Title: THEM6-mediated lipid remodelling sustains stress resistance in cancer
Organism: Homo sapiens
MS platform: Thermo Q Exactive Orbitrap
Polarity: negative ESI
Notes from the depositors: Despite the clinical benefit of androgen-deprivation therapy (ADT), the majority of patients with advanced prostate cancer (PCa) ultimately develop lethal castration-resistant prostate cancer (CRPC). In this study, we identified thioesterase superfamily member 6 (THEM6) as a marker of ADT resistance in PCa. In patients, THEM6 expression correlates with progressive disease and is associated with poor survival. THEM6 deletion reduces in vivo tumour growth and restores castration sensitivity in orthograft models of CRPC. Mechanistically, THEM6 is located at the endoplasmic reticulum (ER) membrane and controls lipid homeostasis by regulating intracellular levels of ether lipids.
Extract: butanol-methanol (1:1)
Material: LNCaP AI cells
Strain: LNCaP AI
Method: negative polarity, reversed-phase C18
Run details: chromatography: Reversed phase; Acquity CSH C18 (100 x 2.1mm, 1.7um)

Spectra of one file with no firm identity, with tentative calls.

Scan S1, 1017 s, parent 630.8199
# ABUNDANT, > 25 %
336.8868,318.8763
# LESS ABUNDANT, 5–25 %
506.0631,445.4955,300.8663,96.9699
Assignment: Likely inorganic or metal-containing ion.

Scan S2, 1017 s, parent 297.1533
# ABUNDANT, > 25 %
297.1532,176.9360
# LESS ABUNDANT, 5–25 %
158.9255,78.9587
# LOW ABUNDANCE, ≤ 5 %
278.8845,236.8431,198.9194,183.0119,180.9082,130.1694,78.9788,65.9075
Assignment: Likely inorganic or metal-containing ion.

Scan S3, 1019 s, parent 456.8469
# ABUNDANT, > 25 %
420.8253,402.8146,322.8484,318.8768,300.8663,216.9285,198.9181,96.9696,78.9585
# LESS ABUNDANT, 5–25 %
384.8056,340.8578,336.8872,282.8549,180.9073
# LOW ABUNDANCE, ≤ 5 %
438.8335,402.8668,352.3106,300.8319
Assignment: Likely inorganic or metal-containing ion.

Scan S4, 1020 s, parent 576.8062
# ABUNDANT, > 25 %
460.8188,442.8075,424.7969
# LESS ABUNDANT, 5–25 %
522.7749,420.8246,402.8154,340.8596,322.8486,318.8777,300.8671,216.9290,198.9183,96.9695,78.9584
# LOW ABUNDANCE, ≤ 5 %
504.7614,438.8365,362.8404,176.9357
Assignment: Likely inorganic or metal-containing ion.

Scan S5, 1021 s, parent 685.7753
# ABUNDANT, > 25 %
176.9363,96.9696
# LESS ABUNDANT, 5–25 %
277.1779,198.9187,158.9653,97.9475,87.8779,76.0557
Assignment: Likely inorganic or metal-containing ion.

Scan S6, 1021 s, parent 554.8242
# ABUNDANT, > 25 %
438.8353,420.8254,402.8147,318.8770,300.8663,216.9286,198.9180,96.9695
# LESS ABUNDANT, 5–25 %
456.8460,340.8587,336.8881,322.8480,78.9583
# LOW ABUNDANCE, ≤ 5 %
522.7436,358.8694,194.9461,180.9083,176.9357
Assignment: Likely inorganic or metal-containing ion.

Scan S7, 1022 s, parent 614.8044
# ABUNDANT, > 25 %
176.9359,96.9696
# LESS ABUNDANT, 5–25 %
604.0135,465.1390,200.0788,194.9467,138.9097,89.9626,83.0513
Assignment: Likely inorganic or metal-containing ion.

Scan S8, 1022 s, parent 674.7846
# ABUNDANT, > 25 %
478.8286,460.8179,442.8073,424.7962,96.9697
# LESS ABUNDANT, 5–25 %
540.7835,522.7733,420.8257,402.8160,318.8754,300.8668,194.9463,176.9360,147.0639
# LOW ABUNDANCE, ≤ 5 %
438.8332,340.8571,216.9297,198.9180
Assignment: Likely inorganic or metal-containing ion.

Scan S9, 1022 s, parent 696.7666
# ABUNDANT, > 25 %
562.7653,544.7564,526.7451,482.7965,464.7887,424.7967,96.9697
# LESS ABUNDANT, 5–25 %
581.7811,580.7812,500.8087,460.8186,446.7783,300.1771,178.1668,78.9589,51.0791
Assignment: Likely inorganic or metal-containing ion.

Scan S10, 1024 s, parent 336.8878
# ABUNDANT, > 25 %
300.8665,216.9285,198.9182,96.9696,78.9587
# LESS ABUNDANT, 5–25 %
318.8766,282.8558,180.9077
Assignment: Likely inorganic or metal-containing ion.

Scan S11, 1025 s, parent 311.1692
# ABUNDANT, > 25 %
311.1693 [precursor]
# LOW ABUNDANCE, ≤ 5 %
271.9153,183.0122 [C8H7O3S-],149.0972 [C10H13O-],102.9265
Assignment: C17H27O3S-; most likely C17H28O3S as [M-H]-. No structure assigned.
Possible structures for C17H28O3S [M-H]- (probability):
- 4-undecylbenzenesulfonic acid, CCCCCCCCCCCc1ccc(S(=O)(=O)O)cc1: 11%
- C11-LAS, CCCCCCC(CCCC)c1ccc(S(=O)(=O)O)cc1: 6%
- 1-(4-tert-butylphenoxy)-3-butylsulfinylpropan-2-ol, CCCCS(=O)CC(O)COc1ccc(C(C)(C)C)cc1: 4%
- 4-undecan-3-ylbenzenesulfonic acid, CCCCCCCCC(CC)c1ccc(S(=O)(=O)O)cc1: 3%
- not listed: 76%

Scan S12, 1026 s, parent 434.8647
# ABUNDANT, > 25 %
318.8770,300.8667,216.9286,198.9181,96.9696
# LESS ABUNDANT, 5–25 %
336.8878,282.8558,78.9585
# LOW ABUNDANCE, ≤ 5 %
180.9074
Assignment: Likely inorganic or metal-containing ion.

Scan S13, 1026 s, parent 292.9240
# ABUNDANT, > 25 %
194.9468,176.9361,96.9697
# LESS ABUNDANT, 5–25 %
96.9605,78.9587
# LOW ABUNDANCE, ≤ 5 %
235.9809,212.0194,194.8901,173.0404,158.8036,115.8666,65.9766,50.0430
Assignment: Likely inorganic or metal-containing ion.

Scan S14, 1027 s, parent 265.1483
# ABUNDANT, > 25 %
265.1481 [precursor],96.9600 [HO4S-]
# LOW ABUNDANCE, ≤ 5 %
144.9920,138.9576,69.9492,54.9030
Assignment: C12H25O4S-; most likely C12H26O4S as [M-H]-. No structure assigned. This scan alone may not settle the call.
Possible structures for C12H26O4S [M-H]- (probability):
- Dodecyl sulfate, CCCCCCCCCCCCOS(=O)(=O)O: 30%
- not listed: 70%

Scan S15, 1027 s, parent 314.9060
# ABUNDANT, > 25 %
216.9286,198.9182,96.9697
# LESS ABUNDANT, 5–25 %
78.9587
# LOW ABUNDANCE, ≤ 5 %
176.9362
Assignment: Likely inorganic or metal-containing ion.

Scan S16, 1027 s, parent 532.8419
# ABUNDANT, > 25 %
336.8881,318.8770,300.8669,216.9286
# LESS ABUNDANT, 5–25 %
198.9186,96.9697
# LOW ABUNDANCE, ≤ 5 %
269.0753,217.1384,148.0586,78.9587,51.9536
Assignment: Likely inorganic or metal-containing ion.

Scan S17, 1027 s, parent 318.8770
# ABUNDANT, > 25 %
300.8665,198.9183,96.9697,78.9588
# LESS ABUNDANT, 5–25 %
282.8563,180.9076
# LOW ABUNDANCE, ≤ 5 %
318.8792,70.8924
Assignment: Likely inorganic or metal-containing ion.

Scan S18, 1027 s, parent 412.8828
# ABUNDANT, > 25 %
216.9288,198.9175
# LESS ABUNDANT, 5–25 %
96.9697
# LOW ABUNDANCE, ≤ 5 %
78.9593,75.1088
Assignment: Likely inorganic or metal-containing ion.

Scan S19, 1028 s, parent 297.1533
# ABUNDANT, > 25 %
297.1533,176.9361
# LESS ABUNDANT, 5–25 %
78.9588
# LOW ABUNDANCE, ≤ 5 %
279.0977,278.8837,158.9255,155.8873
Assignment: Likely inorganic or metal-containing ion.

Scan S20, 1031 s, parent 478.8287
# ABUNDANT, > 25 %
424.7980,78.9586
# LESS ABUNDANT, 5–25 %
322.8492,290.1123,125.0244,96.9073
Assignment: Likely inorganic or metal-containing ion.

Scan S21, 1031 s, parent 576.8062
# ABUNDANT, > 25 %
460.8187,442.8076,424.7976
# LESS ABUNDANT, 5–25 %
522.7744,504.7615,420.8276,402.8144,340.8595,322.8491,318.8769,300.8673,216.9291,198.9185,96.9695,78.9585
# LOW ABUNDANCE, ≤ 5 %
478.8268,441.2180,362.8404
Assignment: Likely inorganic or metal-containing ion.

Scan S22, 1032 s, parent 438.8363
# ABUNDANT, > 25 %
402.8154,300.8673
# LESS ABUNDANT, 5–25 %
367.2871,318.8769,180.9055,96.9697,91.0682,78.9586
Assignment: Likely inorganic or metal-containing ion.

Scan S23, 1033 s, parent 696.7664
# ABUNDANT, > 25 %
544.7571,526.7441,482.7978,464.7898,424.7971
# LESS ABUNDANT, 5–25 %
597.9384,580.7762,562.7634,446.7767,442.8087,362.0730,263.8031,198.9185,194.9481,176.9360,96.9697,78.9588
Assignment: Likely inorganic or metal-containing ion.

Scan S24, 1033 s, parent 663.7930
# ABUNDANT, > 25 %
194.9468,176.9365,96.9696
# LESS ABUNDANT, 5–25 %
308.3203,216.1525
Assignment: Likely inorganic or metal-containing ion.

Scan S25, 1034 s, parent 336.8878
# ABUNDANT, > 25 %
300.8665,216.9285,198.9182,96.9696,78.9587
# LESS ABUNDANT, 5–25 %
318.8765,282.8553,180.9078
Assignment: Likely inorganic or metal-containing ion.
